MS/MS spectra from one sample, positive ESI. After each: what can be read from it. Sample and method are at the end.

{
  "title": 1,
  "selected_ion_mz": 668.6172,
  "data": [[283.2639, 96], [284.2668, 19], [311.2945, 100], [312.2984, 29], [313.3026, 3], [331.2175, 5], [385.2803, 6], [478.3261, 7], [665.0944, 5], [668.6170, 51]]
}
Formula candidates: C41H82NO5+ (47% of fragment height). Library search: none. Observed at 8.4 min.

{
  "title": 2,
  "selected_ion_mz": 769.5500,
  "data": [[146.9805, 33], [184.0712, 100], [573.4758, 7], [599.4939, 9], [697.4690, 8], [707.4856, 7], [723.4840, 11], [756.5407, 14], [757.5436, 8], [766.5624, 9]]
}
Tentative composition C42H78N2O8P+. Another ion of the same compound would help confirm this. Observed at 9.3 min.

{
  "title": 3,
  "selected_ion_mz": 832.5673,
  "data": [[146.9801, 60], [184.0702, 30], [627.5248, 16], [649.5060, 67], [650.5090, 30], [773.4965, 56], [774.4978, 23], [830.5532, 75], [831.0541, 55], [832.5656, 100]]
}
Neutral losses: C3H9N to 773.4965. Formula: undetermined. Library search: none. Observed at 9.5 min.

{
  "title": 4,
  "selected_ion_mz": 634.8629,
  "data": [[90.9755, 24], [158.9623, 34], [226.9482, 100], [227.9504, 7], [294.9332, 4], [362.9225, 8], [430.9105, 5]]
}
Reads as inorganic or metal-containing ion. Observed at 10.2 min.

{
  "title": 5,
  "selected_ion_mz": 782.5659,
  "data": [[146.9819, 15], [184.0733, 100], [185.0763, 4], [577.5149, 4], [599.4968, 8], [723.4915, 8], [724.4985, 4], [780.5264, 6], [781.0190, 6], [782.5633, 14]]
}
Tentative composition C42H82NNaO8P+. Observed at 8.6 min.
Fragment ions: 146.9819 = C2H5NaO4P+; 723.4915 = C39H73NaO8P+ (loss of C3H9N); 782.5633 = C42H82NNaO8P+ (precursor)

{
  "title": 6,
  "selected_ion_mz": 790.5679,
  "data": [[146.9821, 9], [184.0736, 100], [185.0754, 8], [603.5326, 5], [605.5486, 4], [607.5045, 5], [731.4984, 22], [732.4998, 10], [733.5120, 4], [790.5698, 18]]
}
Tentative composition C44H82NNaO7P+. Likely class: Glycerophospholipids. Observed at 8.5 min.
Fragment ions: 146.9821 = C2H5NaO4P+; 731.4984 = C41H73NaO7P+ (loss of C3H9N); 790.5698 = C44H82NNaO7P+ (precursor)

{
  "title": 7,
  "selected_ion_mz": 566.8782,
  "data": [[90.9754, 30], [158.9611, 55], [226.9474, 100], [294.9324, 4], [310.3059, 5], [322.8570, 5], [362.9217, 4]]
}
Reads as inorganic or metal-containing ion. Observed at 10.0 min.

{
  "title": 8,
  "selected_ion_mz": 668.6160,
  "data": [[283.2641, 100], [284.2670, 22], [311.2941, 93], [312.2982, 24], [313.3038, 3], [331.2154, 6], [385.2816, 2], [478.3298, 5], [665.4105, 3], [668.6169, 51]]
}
Tentative composition C41H82NO5+. Observed at 8.5 min.
Fragment ions: 283.2641 = C18H35O2+; 311.2941 = C20H39O2+; 668.6169 = C41H82NO5+ (precursor)

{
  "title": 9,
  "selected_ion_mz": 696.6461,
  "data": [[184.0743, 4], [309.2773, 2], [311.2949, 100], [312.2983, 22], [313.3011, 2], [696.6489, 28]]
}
Tentative composition C43H86NO5+. Observed at 8.4 min.
Fragment ions: 311.2949 = C20H39O2+; 696.6489 = C43H86NO5+ (precursor)
Candidates for C43H86NO5 [M]+, with the chance of each: 2-hydroxyethyl-methyl-bis(2-octadecanoyloxyethyl)azanium, CCCCCCCCCCCCCCCCCC(=O)OCC[N+](C)(CCO)CCOC(=O)CCCCCCCCCCCCCCCCC 0.48; not listed 0.52

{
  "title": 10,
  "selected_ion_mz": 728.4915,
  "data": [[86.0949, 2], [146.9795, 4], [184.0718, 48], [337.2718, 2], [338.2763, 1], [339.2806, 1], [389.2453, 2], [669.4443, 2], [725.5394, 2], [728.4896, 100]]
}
Tentative composition C39H71NO9P+. This scan alone may not settle the call. Observed at 9.2 min.

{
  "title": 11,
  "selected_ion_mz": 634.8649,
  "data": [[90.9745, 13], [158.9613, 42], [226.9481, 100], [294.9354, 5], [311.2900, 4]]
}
Reads as inorganic or metal-containing ion. Observed at 10.1 min.

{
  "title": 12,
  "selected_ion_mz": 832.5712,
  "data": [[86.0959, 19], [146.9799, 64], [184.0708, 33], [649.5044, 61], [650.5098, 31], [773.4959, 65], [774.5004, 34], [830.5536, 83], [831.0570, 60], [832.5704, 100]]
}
Tentative composition C46H82NNaO8P+. The selected precursor is its M+2 isotope peak. Observed at 9.5 min.

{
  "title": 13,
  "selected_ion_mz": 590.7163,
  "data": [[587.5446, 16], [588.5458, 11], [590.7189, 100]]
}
Reads as inorganic or metal-containing ion. This scan alone may not settle the call. Observed at 9.4 min.

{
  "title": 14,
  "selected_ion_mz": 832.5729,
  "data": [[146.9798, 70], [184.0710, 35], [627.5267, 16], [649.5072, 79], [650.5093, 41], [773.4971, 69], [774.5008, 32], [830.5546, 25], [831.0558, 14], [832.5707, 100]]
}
Tentative composition C46H82NNaO8P+. The selected precursor is its M+2 isotope peak. Observed at 9.4 min.

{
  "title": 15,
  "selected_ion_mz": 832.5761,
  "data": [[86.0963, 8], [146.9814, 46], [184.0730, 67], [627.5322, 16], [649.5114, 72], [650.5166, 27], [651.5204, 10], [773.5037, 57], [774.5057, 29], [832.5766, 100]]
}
Neutral losses: C3H9N to 773.5037. Small ions: 86.0963 C5H12N+. Formula: undetermined. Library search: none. Observed at 8.9 min.

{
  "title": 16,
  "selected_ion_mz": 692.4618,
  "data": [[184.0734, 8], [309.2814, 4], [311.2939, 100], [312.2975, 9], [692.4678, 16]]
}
Tentative composition C39H67NO7P+. This scan alone may not settle the call. Observed at 8.8 min.
Fragment ions: 184.0734 = C5H15NO4P+; 311.2939 = C20H39O2+; 692.4678 = C39H67NO7P+ (precursor)

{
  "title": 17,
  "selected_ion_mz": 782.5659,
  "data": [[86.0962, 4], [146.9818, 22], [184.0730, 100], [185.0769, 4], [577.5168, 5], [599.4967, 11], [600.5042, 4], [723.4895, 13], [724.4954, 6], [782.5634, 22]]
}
Tentative composition C42H82NNaO8P+. Observed at 8.7 min.
Fragment ions: 86.0962 = C5H12N+; 146.9818 = C2H5NaO4P+; 782.5634 = C42H82NNaO8P+ (precursor)

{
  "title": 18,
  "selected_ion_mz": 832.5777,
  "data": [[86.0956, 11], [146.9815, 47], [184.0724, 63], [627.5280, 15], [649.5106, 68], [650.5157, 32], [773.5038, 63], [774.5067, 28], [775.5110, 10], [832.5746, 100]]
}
Neutral losses: C3H9N to 773.5038. Small ions: 86.0956 C5H12N+. Formula: undetermined. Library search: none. Observed at 8.9 min.

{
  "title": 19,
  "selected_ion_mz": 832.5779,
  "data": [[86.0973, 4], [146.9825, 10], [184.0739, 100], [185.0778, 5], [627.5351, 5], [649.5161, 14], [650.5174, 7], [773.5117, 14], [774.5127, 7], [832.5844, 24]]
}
Tentative composition C46H84NNaO8P+. This scan alone may not settle the call. Observed at 8.3 min.
Fragment ions: 86.0973 = C5H12N+; 146.9825 = C2H5NaO4P+; 773.5117 = C43H75NaO8P+ (loss of C3H9N); 832.5844 = C46H84NNaO8P+ (precursor)

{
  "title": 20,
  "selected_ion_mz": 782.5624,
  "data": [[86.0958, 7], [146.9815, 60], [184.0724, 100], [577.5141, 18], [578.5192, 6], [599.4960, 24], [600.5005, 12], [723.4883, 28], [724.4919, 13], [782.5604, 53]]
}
Neutral losses: C3H9N to 723.4883. Small ions: 86.0958 C5H12N+. Formula: undetermined. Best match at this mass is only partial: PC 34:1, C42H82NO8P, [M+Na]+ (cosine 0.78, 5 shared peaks). Observed at 8.8 min.

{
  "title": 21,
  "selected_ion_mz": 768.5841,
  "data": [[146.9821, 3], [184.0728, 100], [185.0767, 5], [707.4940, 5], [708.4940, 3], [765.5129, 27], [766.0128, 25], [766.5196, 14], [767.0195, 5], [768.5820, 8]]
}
Tentative composition C44H81NO7P+. The selected precursor is its M+2 isotope peak. Observed at 8.8 min.

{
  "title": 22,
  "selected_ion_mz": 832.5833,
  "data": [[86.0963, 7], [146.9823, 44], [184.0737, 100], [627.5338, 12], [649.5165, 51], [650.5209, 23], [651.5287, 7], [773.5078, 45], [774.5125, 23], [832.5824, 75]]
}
Tentative composition C46H84NNaO8P+. Likely class: Glycerophospholipids. Observed at 8.4 min.
Fragment ions: 86.0963 = C5H12N+; 146.9823 = C2H5NaO4P+; 773.5078 = C43H75NaO8P+ (loss of C3H9N); 774.5125 = C42H74NNaO8P+ (loss of C4H10); 832.5824 = C46H84NNaO8P+ (precursor)

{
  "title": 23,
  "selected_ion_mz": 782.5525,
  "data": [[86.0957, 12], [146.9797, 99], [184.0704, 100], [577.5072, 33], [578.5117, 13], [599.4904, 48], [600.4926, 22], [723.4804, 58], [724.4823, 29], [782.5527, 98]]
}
Neutral losses: C3H9N to 723.4804. Small ions: 86.0957 C5H12N+. Formula: undetermined. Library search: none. Observed at 9.6 min.

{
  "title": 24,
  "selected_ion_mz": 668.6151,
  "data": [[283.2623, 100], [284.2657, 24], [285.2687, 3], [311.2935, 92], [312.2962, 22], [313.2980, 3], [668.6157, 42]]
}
Tentative composition C41H82NO5+. Observed at 8.7 min.
Fragment ions: 283.2623 = C18H35O2+; 311.2935 = C20H39O2+; 668.6157 = C41H82NO5+ (precursor)

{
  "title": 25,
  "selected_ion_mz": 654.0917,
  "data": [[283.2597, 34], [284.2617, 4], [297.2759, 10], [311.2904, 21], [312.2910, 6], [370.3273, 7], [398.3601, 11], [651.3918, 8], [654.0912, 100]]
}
Reads as inorganic or metal-containing ion. This scan alone may not settle the call. Observed at 9.4 min.

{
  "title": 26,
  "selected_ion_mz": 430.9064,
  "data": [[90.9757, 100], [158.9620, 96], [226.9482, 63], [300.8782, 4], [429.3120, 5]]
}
Reads as inorganic or metal-containing ion. Observed at 10.4 min.

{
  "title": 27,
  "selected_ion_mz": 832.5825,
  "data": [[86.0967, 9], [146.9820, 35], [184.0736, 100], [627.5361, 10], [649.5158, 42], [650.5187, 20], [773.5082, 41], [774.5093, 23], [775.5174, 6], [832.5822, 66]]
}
Tentative composition C46H84NNaO8P+. Likely class: Glycerophospholipids. Observed at 8.3 min.
Fragment ions: 86.0967 = C5H12N+; 146.9820 = C2H5NaO4P+; 773.5082 = C43H75NaO8P+ (loss of C3H9N); 774.5093 = C42H74NNaO8P+ (loss of C4H10); 832.5822 = C46H84NNaO8P+ (precursor)

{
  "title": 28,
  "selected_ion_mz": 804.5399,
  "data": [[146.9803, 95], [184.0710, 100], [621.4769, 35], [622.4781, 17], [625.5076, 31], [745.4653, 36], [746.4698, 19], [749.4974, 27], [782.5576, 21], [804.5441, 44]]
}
Neutral losses: C3H9N to 745.4653. Formula: undetermined. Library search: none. Observed at 9.4 min.

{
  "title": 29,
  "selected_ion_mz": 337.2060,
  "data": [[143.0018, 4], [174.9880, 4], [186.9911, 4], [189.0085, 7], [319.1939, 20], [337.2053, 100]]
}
Ion C19H30ClN2O+, likely [M+H]+ of C19H29ClN2O; structure open. This scan alone may not settle the call. Observed at 8.0 min.
Fragment ions: 143.0018 = C5H4ClN2O+; 319.1939 = C19H28ClN2+ (loss of H2O); 337.2053 = C19H30ClN2O+ (precursor)
Candidates for C19H29ClN2O [M+H]+, with the chance of each: CN1CCN(CC(c2cccc(Cl)c2)C2(O)CCCCC2)CC1 0.37; not listed 0.63

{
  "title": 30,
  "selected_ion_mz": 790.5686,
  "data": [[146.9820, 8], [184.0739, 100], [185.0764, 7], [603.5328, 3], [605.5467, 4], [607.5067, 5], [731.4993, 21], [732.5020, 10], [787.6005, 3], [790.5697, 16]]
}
Tentative composition C44H82NNaO7P+. Likely class: Glycerophospholipids. Observed at 8.3 min.
Fragment ions: 146.9820 = C2H5NaO4P+; 731.4993 = C41H73NaO7P+ (loss of C3H9N); 790.5697 = C44H82NNaO7P+ (precursor)

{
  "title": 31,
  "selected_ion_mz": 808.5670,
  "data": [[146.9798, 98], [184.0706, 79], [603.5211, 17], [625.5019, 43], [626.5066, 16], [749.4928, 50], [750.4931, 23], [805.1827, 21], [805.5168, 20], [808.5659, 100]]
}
Neutral losses: C3H9N to 749.4928. Formula: undetermined. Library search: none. Observed at 10.0 min.

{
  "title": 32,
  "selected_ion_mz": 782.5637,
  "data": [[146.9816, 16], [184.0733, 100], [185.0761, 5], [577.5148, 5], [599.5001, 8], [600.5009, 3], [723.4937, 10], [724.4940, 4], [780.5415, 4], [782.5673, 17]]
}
Tentative composition C42H82NNaO8P+. Observed at 8.6 min.
Fragment ions: 146.9816 = C2H5NaO4P+; 723.4937 = C39H73NaO8P+ (loss of C3H9N); 724.4940 = C38H72NNaO8P+ (loss of C4H10); 782.5673 = C42H82NNaO8P+ (precursor)

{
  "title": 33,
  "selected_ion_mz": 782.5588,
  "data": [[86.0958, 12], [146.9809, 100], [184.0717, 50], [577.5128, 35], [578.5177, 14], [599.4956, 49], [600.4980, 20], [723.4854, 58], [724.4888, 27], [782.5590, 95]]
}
Neutral losses: C3H9N to 723.4854. Small ions: 86.0958 C5H12N+. Formula: undetermined. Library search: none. Observed at 9.0 min.

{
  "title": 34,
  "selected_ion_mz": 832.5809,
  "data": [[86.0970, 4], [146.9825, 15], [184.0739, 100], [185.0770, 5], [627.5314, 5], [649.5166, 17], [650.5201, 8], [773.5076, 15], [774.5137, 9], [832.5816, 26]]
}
Tentative composition C46H84NNaO8P+. Likely class: Glycerophospholipids. Observed at 8.3 min.
Fragment ions: 86.0970 = C5H12N+; 146.9825 = C2H5NaO4P+; 773.5076 = C43H75NaO8P+ (loss of C3H9N); 832.5816 = C46H84NNaO8P+ (precursor)

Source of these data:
Organism: Mus musculus
Instrument: impact
Preparation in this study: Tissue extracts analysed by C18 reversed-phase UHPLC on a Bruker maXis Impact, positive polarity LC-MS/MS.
Method: C18 RP-UHPLC positive maXis Impact
Material: vagina
Treatment: Trichomonas colonization
Tags: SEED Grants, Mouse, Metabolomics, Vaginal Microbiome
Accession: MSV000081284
